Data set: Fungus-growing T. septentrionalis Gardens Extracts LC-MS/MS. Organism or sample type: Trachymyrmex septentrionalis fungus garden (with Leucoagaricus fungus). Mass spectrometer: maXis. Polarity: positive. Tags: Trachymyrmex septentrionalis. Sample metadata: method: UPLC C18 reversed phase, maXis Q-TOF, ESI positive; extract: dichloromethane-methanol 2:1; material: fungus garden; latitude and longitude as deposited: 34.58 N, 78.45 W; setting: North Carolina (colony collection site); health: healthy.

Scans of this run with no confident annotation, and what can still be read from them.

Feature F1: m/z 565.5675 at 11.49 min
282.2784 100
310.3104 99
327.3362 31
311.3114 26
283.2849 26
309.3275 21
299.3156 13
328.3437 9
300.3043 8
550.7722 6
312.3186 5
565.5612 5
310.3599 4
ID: [M+H]+ of C36H72N2O2; probably N-[2-(hexadecanoylamino)ethyl]octadecanamide, CCCCCCCCCCCCCCCCCC(=O)NCCNC(=O)CCCCCCCCCCCCCCC or a near isomer. Confidence 0.71.
Peaks: m/z 282.2784 C18H36NO+; m/z 309.3275 C20H41N2+; m/z 310.3104 C20H40NO+; m/z 327.3362 C20H43N2O+; m/z 565.5612 C36H73N2O2+ (precursor)
Structure candidates for C36H72N2O2 [M+H]+, most likely first: N-[2-(hexadecanoylamino)ethyl]octadecanamide, CCCCCCCCCCCCCCCCCC(=O)NCCNC(=O)CCCCCCCCCCCCCCC (0.71); something else (0.29)

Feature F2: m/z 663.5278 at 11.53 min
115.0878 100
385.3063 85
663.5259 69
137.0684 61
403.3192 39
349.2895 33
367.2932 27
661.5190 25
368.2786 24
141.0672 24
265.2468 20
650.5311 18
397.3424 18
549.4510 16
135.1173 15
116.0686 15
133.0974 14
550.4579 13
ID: Fragments with one fitting formula: 135.1173 C10H15+, 115.0878 C5H11N2O+. Formula: undetermined. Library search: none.

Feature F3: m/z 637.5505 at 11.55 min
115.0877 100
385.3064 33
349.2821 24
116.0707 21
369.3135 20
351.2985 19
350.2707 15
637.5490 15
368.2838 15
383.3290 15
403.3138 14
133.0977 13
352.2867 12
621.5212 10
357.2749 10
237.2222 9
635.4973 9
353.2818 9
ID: Likely formula C38H72N2O5 ([M+H]+, ion C38H73N2O5+). Class: Carboxylic acids and derivatives. Confidence 0.73.
Peaks: m/z 115.0877 C5H11N2O+; m/z 116.0707 C5H10NO2+; m/z 133.0977 C5H13N2O2+; m/z 237.2222 C16H29O+; m/z 350.2707 C21H36NO3+; m/z 351.2985 C21H39N2O2+; m/z 352.2867 C21H38NO3+; m/z 353.2818 C20H37N2O3+; m/z 357.2749 C19H37N2O4+; m/z 369.3135 C21H41N2O3+; m/z 383.3290 C22H43N2O3+; m/z 385.3064 C21H41N2O4+; m/z 403.3138 C21H43N2O5+; m/z 621.5212 C37H69N2O5+ (CH4 lost); m/z 637.5490 C38H73N2O5+ (precursor)
Structure candidates for C38H72N2O5 [M+H]+, most likely first: CCCCCCCC=CCCCCCCCC(=O)OC(CCCCCCCC)CCCCCCC(=O)NC(CCCN)C(=O)O (0.18); CCCCCCC=CCCCCCCCC(=O)OC(CCCCCCCC)CCCCCCCC(=O)NC(CCCN)C(=O)O (0.16); CCCCCCCCC=CCCCCCCCC(=O)OC(CCCCCCC)CCCCCCC(=O)NC(CCCN)C(=O)O (0.07); CCCCCCCCCC=CCCCCCCCC(=O)OC(CCCCCC)CCCCCCC(=O)NC(CCCN)C(=O)O (0.06); CCCCCCCCC=CCCCC(CCCCCCCC(=O)NC(CCCN)C(=O)O)OC(=O)CCCCCCCCCC (0.04); something else (0.49)

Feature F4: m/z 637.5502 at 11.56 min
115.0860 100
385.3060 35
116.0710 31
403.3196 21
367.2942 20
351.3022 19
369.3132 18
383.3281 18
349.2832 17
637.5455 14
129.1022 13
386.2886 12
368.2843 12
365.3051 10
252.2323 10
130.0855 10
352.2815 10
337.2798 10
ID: Best ion formula, uncertain: C38H73N2O5+. Confidence 0.63.
Peaks: m/z 115.0860 C5H11N2O+; m/z 116.0710 C5H10NO2+; m/z 129.1022 C6H13N2O+; m/z 130.0855 C6H12NO2+; m/z 252.2323 C16H30NO+; m/z 349.2832 C21H37N2O2+; m/z 351.3022 C21H39N2O2+; m/z 365.3051 C23H41O3+; m/z 367.2942 C21H39N2O3+; m/z 369.3132 C21H41N2O3+; m/z 383.3281 C22H43N2O3+; m/z 385.3060 C21H41N2O4+; m/z 386.2886 C21H40NO5+; m/z 403.3196 C21H43N2O5+; m/z 637.5455 C38H73N2O5+ (precursor)
Structure candidates for C38H72N2O5 [M+H]+, most likely first: CCCCCCCC=CCCCCCCCC(=O)OC(CCCCCCCC)CCCCCCC(=O)NC(CCCN)C(=O)O (0.14); CCCCCCCCC=CCCCCCCCC(=O)OC(CCCCCCC)CCCCCCC(=O)NC(CCCN)C(=O)O (0.07); CCCCCCC=CCCCCCCCC(=O)OC(CCCCCCCC)CCCCCCCC(=O)NC(CCCN)C(=O)O (0.04); something else (0.75)

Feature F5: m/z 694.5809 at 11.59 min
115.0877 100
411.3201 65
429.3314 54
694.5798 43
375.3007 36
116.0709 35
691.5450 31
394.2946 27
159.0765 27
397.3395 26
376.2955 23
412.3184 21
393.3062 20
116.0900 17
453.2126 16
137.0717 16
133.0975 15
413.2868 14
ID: Fragments with one fitting formula: 116.0709 C5H10NO2+, 115.0877 C5H11N2O+. Formula: undetermined. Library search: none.

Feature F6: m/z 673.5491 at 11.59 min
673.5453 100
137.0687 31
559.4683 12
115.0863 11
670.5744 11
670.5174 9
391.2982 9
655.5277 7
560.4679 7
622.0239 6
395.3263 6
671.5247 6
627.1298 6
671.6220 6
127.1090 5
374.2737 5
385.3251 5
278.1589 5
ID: Fragments with one fitting formula: 115.0863 C5H11N2O+. Formula: undetermined. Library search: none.

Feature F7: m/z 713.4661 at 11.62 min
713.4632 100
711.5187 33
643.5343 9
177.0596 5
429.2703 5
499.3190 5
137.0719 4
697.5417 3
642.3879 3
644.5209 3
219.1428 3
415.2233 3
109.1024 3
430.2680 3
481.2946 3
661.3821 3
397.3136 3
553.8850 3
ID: Fragments with one fitting formula: 109.1024 C8H13+. Formula: undetermined. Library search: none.

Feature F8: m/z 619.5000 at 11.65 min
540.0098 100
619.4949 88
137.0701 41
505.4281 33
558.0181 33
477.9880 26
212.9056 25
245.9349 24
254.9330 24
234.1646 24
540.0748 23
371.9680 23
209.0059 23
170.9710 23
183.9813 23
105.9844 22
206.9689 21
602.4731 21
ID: Mass differences fit NH3 to 602.4731. Formula: undetermined. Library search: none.

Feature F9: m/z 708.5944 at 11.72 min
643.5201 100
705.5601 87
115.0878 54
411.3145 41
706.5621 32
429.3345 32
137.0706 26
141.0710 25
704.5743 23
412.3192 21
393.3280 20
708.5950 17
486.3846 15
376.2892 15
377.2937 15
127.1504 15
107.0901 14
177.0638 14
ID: Fragments with one fitting formula: 141.0710 C11H9+, 115.0878 C5H11N2O+. Formula: undetermined. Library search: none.

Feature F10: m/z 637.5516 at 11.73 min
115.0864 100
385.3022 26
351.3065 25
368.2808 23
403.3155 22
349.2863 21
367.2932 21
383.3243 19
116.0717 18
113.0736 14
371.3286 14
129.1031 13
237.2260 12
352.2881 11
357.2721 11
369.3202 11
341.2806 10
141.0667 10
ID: Best ion formula, uncertain: C38H73N2O5+. Confidence 0.60.
Peaks: m/z 115.0864 C5H11N2O+; m/z 116.0717 C5H10NO2+; m/z 129.1031 C6H13N2O+; m/z 141.0667 C6H9N2O2+; m/z 341.2806 C19H37N2O3+; m/z 349.2863 C21H37N2O2+; m/z 367.2932 C21H39N2O3+; m/z 368.2808 C21H38NO4+; m/z 371.3286 C21H43N2O3+; m/z 383.3243 C22H43N2O3+; m/z 403.3155 C21H43N2O5+

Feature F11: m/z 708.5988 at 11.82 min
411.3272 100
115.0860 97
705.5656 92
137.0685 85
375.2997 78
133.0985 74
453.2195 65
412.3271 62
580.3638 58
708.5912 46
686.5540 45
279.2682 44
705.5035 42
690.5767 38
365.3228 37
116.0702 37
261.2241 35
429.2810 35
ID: Fragments with one fitting formula: 116.0702 C5H10NO2+, 115.0860 C5H11N2O+. Formula: undetermined. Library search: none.

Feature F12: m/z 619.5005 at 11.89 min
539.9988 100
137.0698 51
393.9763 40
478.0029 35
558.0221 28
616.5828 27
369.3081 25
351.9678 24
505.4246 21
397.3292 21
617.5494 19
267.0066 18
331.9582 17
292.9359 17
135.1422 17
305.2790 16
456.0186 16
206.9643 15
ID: Formula: undetermined. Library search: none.

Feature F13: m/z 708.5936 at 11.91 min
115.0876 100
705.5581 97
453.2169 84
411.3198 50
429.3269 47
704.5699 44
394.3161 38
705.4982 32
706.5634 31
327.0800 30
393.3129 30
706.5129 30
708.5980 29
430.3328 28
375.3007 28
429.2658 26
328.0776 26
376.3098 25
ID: Fragments with one fitting formula: 115.0876 C5H11N2O+. Formula: undetermined. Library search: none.

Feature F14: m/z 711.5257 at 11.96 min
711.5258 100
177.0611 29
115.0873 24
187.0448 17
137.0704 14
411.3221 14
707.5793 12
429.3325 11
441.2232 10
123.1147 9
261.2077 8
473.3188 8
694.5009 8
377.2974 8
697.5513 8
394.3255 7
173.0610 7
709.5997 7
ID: Mass differences fit NH3 to 694.5009. Fragments with one fitting formula: 115.0873 C5H11N2O+. Formula: undetermined. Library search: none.

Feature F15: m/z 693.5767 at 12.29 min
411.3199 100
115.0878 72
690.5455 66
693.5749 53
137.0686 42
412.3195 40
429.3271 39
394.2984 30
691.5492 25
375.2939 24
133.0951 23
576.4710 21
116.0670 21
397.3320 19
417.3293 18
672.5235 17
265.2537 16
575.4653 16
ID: Fragments with one fitting formula: 115.0878 C5H11N2O+. Formula: undetermined. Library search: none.

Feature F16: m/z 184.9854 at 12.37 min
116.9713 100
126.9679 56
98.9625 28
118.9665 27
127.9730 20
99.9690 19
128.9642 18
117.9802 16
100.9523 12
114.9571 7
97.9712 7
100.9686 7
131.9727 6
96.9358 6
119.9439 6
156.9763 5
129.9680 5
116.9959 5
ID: Likely inorganic or metal-containing ion. Confidence 0.80.

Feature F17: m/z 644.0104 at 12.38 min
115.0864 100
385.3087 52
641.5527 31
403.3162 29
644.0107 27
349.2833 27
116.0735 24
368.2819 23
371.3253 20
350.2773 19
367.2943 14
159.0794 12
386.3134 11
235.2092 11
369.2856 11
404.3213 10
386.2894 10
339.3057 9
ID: Fragments with one fitting formula: 115.0864 C5H11N2O+. Formula: undetermined. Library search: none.

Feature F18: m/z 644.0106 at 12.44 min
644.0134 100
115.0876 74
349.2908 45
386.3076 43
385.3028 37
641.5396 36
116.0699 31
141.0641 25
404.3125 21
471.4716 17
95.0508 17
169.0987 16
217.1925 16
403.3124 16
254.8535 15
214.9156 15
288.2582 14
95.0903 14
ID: Fragments with one fitting formula: 116.0699 C5H10NO2+, 115.0876 C5H11N2O+. Formula: undetermined. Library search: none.

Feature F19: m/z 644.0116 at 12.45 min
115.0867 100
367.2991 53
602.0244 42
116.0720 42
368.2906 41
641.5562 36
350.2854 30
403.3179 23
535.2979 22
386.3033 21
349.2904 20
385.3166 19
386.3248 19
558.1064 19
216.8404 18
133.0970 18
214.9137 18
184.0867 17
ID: Fragments with one fitting formula: 116.0720 C5H10NO2+, 115.0867 C5H11N2O+. Formula: undetermined. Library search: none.

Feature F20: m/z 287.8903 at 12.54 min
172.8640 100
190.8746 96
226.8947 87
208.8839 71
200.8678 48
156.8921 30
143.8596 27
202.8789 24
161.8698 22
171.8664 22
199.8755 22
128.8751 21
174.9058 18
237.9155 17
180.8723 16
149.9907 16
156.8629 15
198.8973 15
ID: Best ion formula, uncertain: C4H5Cl2KNO5S+. A better scan would help confirm this.

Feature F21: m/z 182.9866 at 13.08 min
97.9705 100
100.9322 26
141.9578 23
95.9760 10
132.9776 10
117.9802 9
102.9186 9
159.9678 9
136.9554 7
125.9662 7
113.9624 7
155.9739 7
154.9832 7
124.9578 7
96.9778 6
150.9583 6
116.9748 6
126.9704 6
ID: Likely inorganic or metal-containing ion. Confidence 0.80.
